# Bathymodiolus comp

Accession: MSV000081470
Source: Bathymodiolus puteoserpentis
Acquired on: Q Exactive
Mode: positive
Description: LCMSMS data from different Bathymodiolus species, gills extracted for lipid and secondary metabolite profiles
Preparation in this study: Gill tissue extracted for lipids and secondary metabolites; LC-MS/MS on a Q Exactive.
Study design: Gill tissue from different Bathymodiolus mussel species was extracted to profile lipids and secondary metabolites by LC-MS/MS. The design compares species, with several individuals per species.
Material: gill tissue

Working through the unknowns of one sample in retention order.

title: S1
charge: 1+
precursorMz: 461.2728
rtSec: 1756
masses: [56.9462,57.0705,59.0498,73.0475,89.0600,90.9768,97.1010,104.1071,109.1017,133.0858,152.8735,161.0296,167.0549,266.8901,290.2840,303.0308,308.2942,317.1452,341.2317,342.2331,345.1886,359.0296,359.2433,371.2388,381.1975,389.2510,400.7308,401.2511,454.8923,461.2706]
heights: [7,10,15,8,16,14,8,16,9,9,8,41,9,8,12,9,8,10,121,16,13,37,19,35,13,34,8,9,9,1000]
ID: Small ions: 133.0858 C6H13O3+, 109.1017 C8H13+, 104.1071 C5H14NO+, 97.1010 C7H13+, 89.0600 C4H9O2+, 59.0498 C3H7O+, 57.0705 C4H9+.

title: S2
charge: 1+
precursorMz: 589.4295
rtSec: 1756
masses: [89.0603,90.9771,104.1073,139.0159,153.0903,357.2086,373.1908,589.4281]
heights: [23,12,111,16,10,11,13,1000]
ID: Ion formula probably C30H62NaO9+. This scan alone may not settle the call.

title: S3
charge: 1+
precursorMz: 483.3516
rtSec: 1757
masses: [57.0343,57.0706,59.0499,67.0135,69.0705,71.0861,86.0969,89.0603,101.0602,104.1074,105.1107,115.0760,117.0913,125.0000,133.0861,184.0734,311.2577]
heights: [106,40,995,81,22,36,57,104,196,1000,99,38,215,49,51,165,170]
assignment: ["C3H5O+",null,"C3H7O+",null,null,null,null,"C4H9O2+","C5H9O2+",null,null,null,"C6H13O2+",null,"C6H13O3+","C9H12O4+•",null]
ID: Likely formula C24H50O9 ([M+H]+, ion C24H51O9+).
Ranked candidates for C24H50O9 [M+H]+: 0.30 PPG (8), CC(O)COC(C)COC(C)COC(C)COC(C)COC(C)COC(C)COC(C)CO | 0.09 CC(O)COC(C)COC(C)COC(C)COCC(C)OCC(C)OCC(C)OCC(C)O | 0.61 other

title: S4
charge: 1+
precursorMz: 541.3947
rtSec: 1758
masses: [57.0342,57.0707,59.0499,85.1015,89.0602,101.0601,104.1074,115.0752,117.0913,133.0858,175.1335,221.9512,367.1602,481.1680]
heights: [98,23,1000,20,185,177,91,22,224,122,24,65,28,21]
assignment: ["C3H5O+",null,"C3H7O+",null,"C4H9O2+","C5H9O2+",null,null,"C6H13O2+","C6H13O3+",null,null,null,null]
ID: Likely PPG (9), CC(O)COC(C)COC(C)COC(C)COC(C)COC(C)COC(C)COC(C)COC(C)CO or a close isomer (C27H56O10, [M+H]+).
Ranked candidates for C27H56O10 [M+H]+: 0.50 PPG (9), CC(O)COC(C)COC(C)COC(C)COC(C)COC(C)COC(C)COC(C)COC(C)CO | 0.50 other

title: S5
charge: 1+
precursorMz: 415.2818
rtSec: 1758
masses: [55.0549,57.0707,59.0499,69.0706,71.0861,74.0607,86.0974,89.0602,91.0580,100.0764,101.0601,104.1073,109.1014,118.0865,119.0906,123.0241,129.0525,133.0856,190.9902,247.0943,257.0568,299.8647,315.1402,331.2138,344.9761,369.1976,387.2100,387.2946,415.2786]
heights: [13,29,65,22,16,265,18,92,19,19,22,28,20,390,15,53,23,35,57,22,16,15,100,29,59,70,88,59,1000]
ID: Small ions: 118.0865 C5H12NO2+, 109.1014 C8H13+, 104.1073 C5H14NO+, 101.0601 C5H9O2+, 89.0602 C4H9O2+, 74.0607 C3H8NO+. Commonly read as 89.0602 (polyethylene glycol unit), though other structures fit.

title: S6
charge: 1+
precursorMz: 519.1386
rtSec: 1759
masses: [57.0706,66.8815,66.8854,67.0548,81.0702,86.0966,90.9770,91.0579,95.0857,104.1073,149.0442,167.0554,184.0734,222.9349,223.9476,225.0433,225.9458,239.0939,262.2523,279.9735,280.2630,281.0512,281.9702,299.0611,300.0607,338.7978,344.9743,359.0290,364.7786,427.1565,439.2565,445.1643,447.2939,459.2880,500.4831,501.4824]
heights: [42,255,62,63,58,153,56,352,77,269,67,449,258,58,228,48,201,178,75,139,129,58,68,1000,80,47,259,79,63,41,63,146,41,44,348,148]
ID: Reads as metal adduct ion.

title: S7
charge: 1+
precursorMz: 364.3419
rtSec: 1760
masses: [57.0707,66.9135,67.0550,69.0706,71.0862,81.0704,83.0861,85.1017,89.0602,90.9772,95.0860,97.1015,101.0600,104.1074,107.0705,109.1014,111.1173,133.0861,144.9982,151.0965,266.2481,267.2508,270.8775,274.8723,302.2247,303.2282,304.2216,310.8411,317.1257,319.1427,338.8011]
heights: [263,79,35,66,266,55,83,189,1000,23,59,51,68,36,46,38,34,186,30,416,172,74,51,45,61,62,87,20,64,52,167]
assignment: ["C4H9+",null,null,"C5H9+","C5H11+","C6H9+","C6H11+","C6H13+",null,null,"C7H11+","C7H13+","C5H9O2+",null,"C4H11O3+",null,null,null,null,"C6H15O4+","C17H32NO+",null,null,null,null,null,null,null,null,null,null]
ID: Tentatively 2-[2-(2-tetradecoxyethoxy)ethoxy]ethanol, CCCCCCCCCCCCCCOCCOCCOCCO or a related isomer (C20H42O4, [M+NH4]+).
Ranked candidates for C20H42O4 [M+NH4]+: 0.60 2-[2-(2-tetradecoxyethoxy)ethoxy]ethanol, CCCCCCCCCCCCCCOCCOCCOCCO | 0.40 other

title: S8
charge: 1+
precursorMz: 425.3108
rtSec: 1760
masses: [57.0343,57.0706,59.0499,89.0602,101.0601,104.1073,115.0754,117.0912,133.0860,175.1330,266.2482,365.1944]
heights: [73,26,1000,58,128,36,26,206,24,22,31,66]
assignment: ["C3H5O+",null,"C3H7O+","C4H9O2+ (*COC(C)CO)","C5H9O2+",null,null,"C6H13O2+",null,null,null,null]
ID: Likely PPG (7), CC(O)COC(C)COC(C)COC(C)COC(C)COC(C)COC(C)CO (C21H44O8, [M+H]+).
Ranked candidates for C21H44O8 [M+H]+: 0.71 PPG (7), CC(O)COC(C)COC(C)COC(C)COC(C)COC(C)COC(C)CO | 0.29 other

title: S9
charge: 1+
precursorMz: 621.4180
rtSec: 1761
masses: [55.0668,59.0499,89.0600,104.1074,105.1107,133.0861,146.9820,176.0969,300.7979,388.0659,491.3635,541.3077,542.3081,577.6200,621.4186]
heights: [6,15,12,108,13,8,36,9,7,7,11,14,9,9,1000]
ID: The ion is C30H62NaO11+. This ion alone may not settle the call.

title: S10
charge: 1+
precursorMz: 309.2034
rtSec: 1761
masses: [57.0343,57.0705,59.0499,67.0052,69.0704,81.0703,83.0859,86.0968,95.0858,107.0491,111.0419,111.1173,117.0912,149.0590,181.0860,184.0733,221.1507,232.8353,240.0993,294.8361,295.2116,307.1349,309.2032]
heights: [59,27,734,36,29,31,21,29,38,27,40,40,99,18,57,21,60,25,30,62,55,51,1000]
assignment: ["C3H5O+",null,"C3H7O+",null,null,"C6H9+",null,null,"C7H11+",null,"C4H8NaO2+","C8H15+","C6H13O2+",null,null,null,null,null,null,null,null,null,"precursor"]
ID: Likely formula C16H30O4 ([M+Na]+, ion C16H30NaO4+).
Ranked candidates for C16H30O4 [M+Na]+: 0.15 3-butanoyloxydodecanoic acid, CCCCCCCCCC(CC(=O)O)OC(=O)CCC | 0.03 CCCCCCCCCCC(OC(=O)CCC)C(=O)O (in silico) | 0.82 other

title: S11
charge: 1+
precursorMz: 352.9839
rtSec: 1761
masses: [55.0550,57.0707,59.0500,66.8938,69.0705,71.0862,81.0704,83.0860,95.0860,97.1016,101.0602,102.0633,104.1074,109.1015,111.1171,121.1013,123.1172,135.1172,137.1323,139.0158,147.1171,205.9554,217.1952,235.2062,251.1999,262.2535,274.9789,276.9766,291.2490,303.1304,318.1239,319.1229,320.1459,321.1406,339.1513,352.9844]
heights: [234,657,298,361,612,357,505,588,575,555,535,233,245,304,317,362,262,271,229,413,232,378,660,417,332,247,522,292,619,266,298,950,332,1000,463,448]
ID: Small ions: 147.1171 C11H15+, 135.1172 C10H15+, 123.1172 C9H15+, 121.1013 C9H13+, 111.1171 C8H15+, 109.1015 C8H13+, 104.1074 C5H14NO+, 101.0602 C5H9O2+, 97.1016 C7H13+, 95.0860 C7H11+, 83.0860 C6H11+, 81.0704 C6H9+, 71.0862 C5H11+, 69.0705 C5H9+. Commonly read as 104.1074 (choline), though other structures fit.

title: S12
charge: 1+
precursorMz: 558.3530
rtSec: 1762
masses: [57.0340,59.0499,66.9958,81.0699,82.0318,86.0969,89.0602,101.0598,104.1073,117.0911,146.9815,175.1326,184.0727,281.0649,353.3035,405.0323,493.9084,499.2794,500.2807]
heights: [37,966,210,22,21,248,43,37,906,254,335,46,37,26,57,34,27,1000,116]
assignment: [null,"C3H7O+",null,null,null,"C5H12N+",null,null,"C5H14NO+","C6H13O2+","C2H5NaO4P+","C9H19O3+",null,null,"C20H42NaO3+",null,null,"C24H45NaO7P+",null]
ID: Likely formula C27H54NO7P ([M+Na]+, ion C27H54NNaO7P+).

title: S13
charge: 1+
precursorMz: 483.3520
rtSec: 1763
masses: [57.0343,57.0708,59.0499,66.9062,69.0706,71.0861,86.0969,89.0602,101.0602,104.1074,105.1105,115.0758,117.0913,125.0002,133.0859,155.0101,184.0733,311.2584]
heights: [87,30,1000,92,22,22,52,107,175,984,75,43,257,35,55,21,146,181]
assignment: ["C3H5O+",null,"C3H7O+",null,null,null,null,"C4H9O2+","C5H9O2+",null,null,"C6H11O2+","C6H13O2+",null,"C6H13O3+",null,"C9H12O4+•",null]
ID: Likely formula C24H50O9 ([M+H]+, ion C24H51O9+).
Ranked candidates for C24H50O9 [M+H]+: 0.30 PPG (8), CC(O)COC(C)COC(C)COC(C)COC(C)COC(C)COC(C)COC(C)CO | 0.09 CC(O)COC(C)COC(C)COC(C)COCC(C)OCC(C)OCC(C)OCC(C)O | 0.61 other

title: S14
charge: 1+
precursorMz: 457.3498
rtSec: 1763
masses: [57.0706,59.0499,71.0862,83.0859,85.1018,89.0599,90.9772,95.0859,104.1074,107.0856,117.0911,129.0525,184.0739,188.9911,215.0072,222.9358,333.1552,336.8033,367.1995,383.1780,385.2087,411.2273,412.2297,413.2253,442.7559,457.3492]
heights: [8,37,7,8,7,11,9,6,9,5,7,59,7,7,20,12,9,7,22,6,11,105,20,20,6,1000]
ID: Ion formula probably C24H50NaO6+. This ion alone may not settle the call.

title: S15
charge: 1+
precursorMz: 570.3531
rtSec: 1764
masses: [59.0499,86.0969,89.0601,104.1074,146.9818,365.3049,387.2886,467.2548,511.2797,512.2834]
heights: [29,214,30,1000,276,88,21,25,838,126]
assignment: [null,"C5H12N+",null,"C5H14NO+","C2H5NaO4P+",null,null,null,"C25H45NaO7P+",null]
ID: Tentatively the lipid LPC 20:2 (C28H54NO7P, [M+Na]+).

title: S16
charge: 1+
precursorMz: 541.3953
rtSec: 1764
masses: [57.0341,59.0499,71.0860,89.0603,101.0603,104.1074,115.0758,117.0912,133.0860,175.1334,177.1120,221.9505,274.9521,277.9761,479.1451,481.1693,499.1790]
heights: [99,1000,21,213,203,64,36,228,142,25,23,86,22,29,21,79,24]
assignment: ["C3H5O+","C3H7O+",null,"C4H9O2+","C5H9O2+",null,null,"C6H13O2+","C6H13O3+",null,null,null,null,null,null,null,null]
ID: Likely PPG (9), CC(O)COC(C)COC(C)COC(C)COC(C)COC(C)COC(C)COC(C)COC(C)CO or a close isomer (C27H56O10, [M+H]+).
Ranked candidates for C27H56O10 [M+H]+: 0.50 PPG (9), CC(O)COC(C)COC(C)COC(C)COC(C)COC(C)COC(C)COC(C)COC(C)CO | 0.50 other
